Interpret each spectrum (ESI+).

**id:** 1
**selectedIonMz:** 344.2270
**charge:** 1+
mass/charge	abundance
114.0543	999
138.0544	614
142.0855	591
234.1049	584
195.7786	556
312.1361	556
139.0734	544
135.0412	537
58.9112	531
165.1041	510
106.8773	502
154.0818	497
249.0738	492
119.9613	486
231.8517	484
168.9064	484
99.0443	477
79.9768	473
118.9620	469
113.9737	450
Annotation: Tentative composition C14H34NO8+. A better scan would help confirm this. It comes off at 3.0 min.

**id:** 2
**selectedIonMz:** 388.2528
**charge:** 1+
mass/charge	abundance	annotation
133.0853	999	C6H13O3+ (*CCOCCOCCO)
89.0591	891	C4H9O2+ (*CCOCCO)
177.1113	273	C8H17O4+ (*CCOCCOCCOCCO)
371.2260	117	C16H35O9+ (NH3 lost)
107.0696	56	C4H11O3+ (*OCCOCCO)
87.0437	44	C4H7O2+
327.2049	36
239.1487	35
370.1686	31
221.1389	30
195.1233	24
151.0964	21
131.0697	21
283.1766	19
130.0856	18
370.1273	13
149.9907	12
326.8068	12
168.9520	11
65.0890	11
75.9581	10
Annotation: Likely Octaethylene glycol, OCCOCCOCCOCCOCCOCCOCCOCCO (C16H34O9, [M+NH4]+). Likely class: Organooxygen compounds. Confidence 0.90. It comes off at 3.1 min.
Ranked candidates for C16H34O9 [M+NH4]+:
- Octaethylene glycol, OCCOCCOCCOCCOCCOCCOCCOCCO (0.90)
- none of these (0.10)

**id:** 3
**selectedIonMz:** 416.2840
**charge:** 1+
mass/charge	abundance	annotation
133.0854	999	C6H13O3+
89.0592	686	C4H9O2+
177.1115	290	C8H17O4+
371.2257	241	C16H35O9+ (C2H7N lost)
107.0696	50	C4H11O3+
327.2007	42	C14H31O8+ (C4H11NO lost)
221.1369	42	C10H21O5+
283.1753	40
151.0962	31
239.1480	29
131.0696	28
87.0436	23
115.9029	15
202.1695	15
321.7631	14
152.8534	14
148.9345	14
173.1662	14
344.1297	14
73.0645	13
275.0984	13
220.2676	13
268.8188	13
175.1198	13
83.8907	13
59.0678	11
Annotation: Likely formula C18H38O9 ([M+NH4]+, ion C18H42NO9+). Likely class: Organooxygen compounds. Confidence 0.83. It comes off at 3.1 min.
Ranked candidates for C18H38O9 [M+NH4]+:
- 3,6,9,12,15,18,21,24-octaoxahexacosan-1-ol, CCOCCOCCOCCOCCOCCOCCOCCOCCO (0.41)
- none of these (0.59)

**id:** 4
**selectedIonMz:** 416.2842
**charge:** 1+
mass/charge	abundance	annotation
133.0854	999	C6H13O3+
89.0592	669	C4H9O2+
177.1114	319	C8H17O4+
371.2262	224	C16H35O9+ (C2H7N lost)
107.0698	60	C4H11O3+
283.1740	58	C12H27O7+
327.2012	50
221.1376	45	C10H21O5+
239.1483	40	C10H23O6+
87.0436	30
131.0694	28
195.1215	21
151.0962	18
416.2853	12	C18H42NO9+ (precursor)
175.0958	11
130.0857	10
Annotation: Likely formula C18H38O9 ([M+NH4]+, ion C18H42NO9+). Likely class: Organooxygen compounds. Confidence 0.84. It comes off at 3.2 min.
Ranked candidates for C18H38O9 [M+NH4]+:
- 3,6,9,12,15,18,21,24-octaoxahexacosan-1-ol, CCOCCOCCOCCOCCOCCOCCOCCOCCO (0.41)
- none of these (0.59)

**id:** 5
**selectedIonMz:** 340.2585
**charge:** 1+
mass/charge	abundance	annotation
322.2475	999	C18H32N3O2+ (H2O lost)
340.2578	899	C18H34N3O3+ (precursor)
227.1745	148	C12H23N2O2+
209.1640	135	C12H21N2O+
114.0909	23
226.1905	18
96.0802	10
Annotation: Likely O=C1CCCCCNC(=O)CCCCCNC(=O)CCCCCN1 (C18H33N3O3, [M+H]+). Likely class: Lactams. Confidence 0.75. It comes off at 3.3 min.
Ranked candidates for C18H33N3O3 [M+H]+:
- O=C1CCCCCNC(=O)CCCCCNC(=O)CCCCCN1 (0.75)
- none of these (0.25)

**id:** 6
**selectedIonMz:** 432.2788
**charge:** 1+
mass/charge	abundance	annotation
133.0854	999	C6H13O3+ (*CCOCCOCCO)
89.0592	805	C4H9O2+ (*CCOCCO)
177.1116	237	C8H17O4+ (*CCOCCOCCOCCO)
107.0698	77	C4H11O3+ (*OCCOCCO)
415.2512	42	C18H39O10+ (NH3 lost)
87.0435	41	C4H7O2+
221.1371	34
131.0697	31
371.2311	27
283.1759	24
239.1497	21
151.0960	18
73.0645	14
117.0908	14
175.0963	14
327.2040	13
195.1240	13
Annotation: Likely Nonaethylene glycol, OCCOCCOCCOCCOCCOCCOCCOCCOCCO (C18H38O10, [M+NH4]+). Likely class: Organooxygen compounds. Confidence 0.88. It comes off at 3.4 min.
Ranked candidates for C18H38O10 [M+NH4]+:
- Nonaethylene glycol, OCCOCCOCCOCCOCCOCCOCCOCCOCCO (0.88)
- none of these (0.12)

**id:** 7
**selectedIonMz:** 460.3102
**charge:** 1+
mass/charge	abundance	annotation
133.0854	999	C6H13O3+
89.0592	720	C4H9O2+
177.1117	285	C8H17O4+
107.0700	75	C4H11O3+
415.2516	75	C18H39O10+ (C2H7N lost)
221.1388	45
87.0442	41	C4H7O2+
283.1754	40
131.0701	32
151.0963	32
371.2271	31
239.1482	31
327.2022	25
192.1033	15
149.1161	14
236.7873	14
170.1067	13
256.0622	13
440.3618	13
388.9625	13
302.3777	13
402.7882	13
98.9751	12
Annotation: Tentatively PEG-10EO, CCOCCOCCOCCOCCOCCOCCOCCOCCOCCO (C20H42O10, [M+NH4]+). Likely class: Organooxygen compounds. Confidence 0.54. It comes off at 3.4 min.
Ranked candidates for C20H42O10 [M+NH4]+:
- PEG-10EO, CCOCCOCCOCCOCCOCCOCCOCCOCCOCCO (0.54)
- none of these (0.46)

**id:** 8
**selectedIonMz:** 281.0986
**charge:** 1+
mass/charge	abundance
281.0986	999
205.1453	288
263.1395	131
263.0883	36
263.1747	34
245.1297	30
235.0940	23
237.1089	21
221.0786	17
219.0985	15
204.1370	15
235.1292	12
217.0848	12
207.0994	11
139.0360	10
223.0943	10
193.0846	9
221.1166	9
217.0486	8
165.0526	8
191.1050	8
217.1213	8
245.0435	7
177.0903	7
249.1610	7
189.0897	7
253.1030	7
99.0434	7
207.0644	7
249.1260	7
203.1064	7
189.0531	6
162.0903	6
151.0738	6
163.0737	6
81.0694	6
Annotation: Composition C12H18NaO6+; not identified further. Another ion of the same compound would help confirm this. It comes off at 3.4 min.

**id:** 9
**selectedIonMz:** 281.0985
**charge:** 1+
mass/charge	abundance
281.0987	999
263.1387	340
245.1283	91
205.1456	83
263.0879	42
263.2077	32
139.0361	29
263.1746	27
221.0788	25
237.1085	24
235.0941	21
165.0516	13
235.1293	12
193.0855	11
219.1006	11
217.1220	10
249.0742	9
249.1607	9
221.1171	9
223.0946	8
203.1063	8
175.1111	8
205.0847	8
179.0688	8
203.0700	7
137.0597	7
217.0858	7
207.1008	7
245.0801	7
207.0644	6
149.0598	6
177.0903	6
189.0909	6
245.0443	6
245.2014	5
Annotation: Tentative composition C12H18NaO6+. Another ion of the same compound would help confirm this. It comes off at 3.5 min.

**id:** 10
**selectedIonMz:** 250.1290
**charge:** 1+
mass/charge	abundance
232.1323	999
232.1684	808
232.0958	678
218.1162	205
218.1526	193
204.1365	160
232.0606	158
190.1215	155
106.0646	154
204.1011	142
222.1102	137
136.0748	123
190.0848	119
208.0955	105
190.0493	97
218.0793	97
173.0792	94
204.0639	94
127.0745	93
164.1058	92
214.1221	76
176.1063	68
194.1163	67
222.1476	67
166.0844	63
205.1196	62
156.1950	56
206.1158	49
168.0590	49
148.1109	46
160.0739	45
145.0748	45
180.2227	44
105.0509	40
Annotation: Small ions: 127.0745 C7H11O2+, 106.0646 C7H8N+. It comes off at 3.5 min.

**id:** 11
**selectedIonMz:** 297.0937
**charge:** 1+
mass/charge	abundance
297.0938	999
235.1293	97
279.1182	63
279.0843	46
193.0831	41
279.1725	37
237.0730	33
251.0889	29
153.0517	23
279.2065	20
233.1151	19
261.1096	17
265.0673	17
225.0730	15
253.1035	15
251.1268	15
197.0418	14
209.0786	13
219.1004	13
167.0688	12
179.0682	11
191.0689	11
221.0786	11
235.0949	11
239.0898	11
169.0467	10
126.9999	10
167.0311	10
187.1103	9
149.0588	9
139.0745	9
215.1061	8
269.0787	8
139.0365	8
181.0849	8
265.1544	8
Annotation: Composition C12H18NaO7+; not identified further. A better scan would help confirm this. It comes off at 3.5 min.

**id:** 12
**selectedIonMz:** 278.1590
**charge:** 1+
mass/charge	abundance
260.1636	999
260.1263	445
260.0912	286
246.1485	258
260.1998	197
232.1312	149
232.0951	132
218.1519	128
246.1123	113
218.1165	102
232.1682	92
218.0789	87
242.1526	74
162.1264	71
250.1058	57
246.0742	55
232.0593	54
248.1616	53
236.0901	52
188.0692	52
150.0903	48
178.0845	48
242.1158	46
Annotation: Tentative composition C12H24NO6+. Another ion of the same compound would help confirm this. It comes off at 3.6 min.

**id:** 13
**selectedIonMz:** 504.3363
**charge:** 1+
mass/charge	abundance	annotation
133.0854	999	C6H13O3+
89.0592	918	C4H9O2+
177.1113	256	C8H17O4+
107.0698	66	C4H11O3+
87.0434	57	C4H7O2+
459.2750	49
131.0688	39
180.1005	30
221.1359	29
335.1107	24
267.0272	24
103.0382	19
157.8237	18
291.7819	18
283.1722	18
165.0574	17
217.2222	17
234.0717	17
61.9890	15
123.8705	15
Annotation: Tentatively CCOCCOCCOCCOCCOCCOCCOCCOCCOCCOCCO (C22H46O11, [M+NH4]+). Likely class: Organooxygen compounds. Confidence 0.64. It comes off at 3.6 min.
Ranked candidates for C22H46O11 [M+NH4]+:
- CCOCCOCCOCCOCCOCCOCCOCCOCCOCCOCCO (0.64)
- OCCOCCOCCOCCOCCCCOCCOCCOCCOCCOCCO (0.03)
- none of these (0.33)

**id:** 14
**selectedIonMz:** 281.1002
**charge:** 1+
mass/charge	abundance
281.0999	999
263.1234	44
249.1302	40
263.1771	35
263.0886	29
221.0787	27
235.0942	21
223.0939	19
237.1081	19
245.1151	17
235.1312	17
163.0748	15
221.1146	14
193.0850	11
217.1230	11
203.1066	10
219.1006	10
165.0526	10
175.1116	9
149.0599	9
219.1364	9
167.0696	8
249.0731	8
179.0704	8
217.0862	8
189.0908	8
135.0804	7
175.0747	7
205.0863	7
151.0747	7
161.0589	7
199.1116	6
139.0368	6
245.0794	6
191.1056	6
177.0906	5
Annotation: Neutral losses: H2O to 263.0886, CH4O to 249.0731, CH2O2 to 235.0942, C2H4O2 to 221.0787. Small ions: 167.0696 C9H11O3+, 151.0747 C9H11O2+. It comes off at 3.8 min.

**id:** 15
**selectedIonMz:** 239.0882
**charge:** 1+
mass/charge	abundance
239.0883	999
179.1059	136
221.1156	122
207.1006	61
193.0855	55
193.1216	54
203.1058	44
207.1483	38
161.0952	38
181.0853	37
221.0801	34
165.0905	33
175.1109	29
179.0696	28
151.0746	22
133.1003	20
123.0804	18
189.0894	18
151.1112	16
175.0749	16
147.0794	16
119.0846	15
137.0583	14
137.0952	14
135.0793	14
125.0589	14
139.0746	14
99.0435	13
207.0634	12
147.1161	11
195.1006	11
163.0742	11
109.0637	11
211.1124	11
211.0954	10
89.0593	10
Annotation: Tentative composition C10H16NaO5+. It comes off at 4.1 min.

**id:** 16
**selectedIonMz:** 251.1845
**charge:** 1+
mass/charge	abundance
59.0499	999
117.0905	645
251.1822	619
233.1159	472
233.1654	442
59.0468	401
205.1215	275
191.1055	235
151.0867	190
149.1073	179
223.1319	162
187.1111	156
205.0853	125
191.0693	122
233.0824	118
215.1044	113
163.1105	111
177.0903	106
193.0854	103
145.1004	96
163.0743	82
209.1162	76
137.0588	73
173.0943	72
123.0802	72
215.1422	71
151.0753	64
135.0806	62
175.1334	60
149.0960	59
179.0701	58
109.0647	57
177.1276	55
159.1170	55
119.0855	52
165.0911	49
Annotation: Likely formula C12H26O5 ([M+H]+, ion C12H27O5+). It comes off at 4.2 min.

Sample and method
Source given for the study: environmental samples
Mass spectrometer: LTQ Orbitrap Elite
Material: sea spray aerosol on filter
Title: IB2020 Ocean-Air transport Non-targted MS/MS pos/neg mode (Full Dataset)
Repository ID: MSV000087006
